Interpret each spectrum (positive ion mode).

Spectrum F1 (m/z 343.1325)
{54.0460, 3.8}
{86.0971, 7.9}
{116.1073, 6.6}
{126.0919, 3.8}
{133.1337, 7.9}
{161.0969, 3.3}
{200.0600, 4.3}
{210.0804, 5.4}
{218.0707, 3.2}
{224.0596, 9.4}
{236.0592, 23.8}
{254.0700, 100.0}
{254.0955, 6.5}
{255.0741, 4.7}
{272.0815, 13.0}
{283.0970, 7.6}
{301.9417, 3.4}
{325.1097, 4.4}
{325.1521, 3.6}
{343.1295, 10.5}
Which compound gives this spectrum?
Low-mass fragments fit 133.1337 C6H17N2O+, 116.1073 C6H14NO+, 86.0971 C5H12N+. Elutes at 3.3 min.

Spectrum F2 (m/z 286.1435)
{107.0495, 21.3} "C7H7O+ hydroxybenzyl"
{121.0650, 100.0} "C8H9O+ (*CCc1ccc(O)cc1)"
{122.0683, 3.8}
{138.0914, 31.2} "C8H12NO+ (*NCCc1ccc(O)cc1)"
{286.1438, 11.8} "precursor"
Identity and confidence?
Likely 3-(4-hydroxyphenyl)-N-[2-(4-hydroxyphenyl)ethyl]propanamide, O=C(CCc1ccc(O)cc1)NCCc1ccc(O)cc1 (C17H19NO3, [M+H]+). Likely class: Phenols. Elutes at 3.3 min.
Possible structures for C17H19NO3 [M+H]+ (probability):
- 3-(4-hydroxyphenyl)-N-[2-(4-hydroxyphenyl)ethyl]propanamide, O=C(CCc1ccc(O)cc1)NCCc1ccc(O)cc1 (72%)
- other (28%)

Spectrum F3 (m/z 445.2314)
{72.0815, 47.6} "C4H10N+"
{81.0704, 3.7}
{83.0861, 3.3}
{86.0970, 6.3} "C5H12N+"
{95.0859, 6.4} "C7H11+"
{107.0856, 4.3} "C8H11+"
{109.1013, 4.0} "C8H13+"
{119.0861, 3.2}
{137.0598, 46.8} "C8H9O2+"
{152.0706, 7.0} "C8H10NO2+"
{157.1013, 3.7}
{159.1164, 3.6}
{179.0706, 16.6} "C10H11O3+"
{183.1172, 3.7}
{185.9921, 3.6}
{197.1333, 3.3}
{211.1477, 4.0}
{249.1604, 4.6} "C14H21N2O2+"
{250.1438, 100.0} "C14H20NO3+"
{251.1452, 5.1}
{267.1703, 75.7} "C14H23N2O3+"
{268.1740, 5.1}
{301.1540, 24.9}
{302.1573, 11.8}
{339.0783, 3.9}
{391.2617, 3.7}
{409.2715, 7.2}
{427.2839, 10.7}
Identity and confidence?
[M+H]+ of C24H32N2O6; best candidate, uncertain: JBIR-94, COc1cc(CCC(=O)NCCCCNC(=O)CCc2ccc(O)c(OC)c2)ccc1O. Elutes at 3.4 min.
Possible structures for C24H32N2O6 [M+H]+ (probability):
- JBIR-94, COc1cc(CCC(=O)NCCCCNC(=O)CCc2ccc(O)c(OC)c2)ccc1O (67%)
- other (33%)

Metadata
Sample origin: Rattus norvegicus
Mass spectrometer: Q Exactive
Time: time point 3
Extract: methanol-water methanol-water (1:1)
Latitude and longitude as deposited: 42.06 N, 87.67 W
Sleep: sleep deprivation
Material: feces
Method: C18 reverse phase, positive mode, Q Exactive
Strain: Sprague Dawley
Treatment: prebiotic diet (GOS and polydextrose)
Data set: ONR Primary - Stool and Plasma
MassIVE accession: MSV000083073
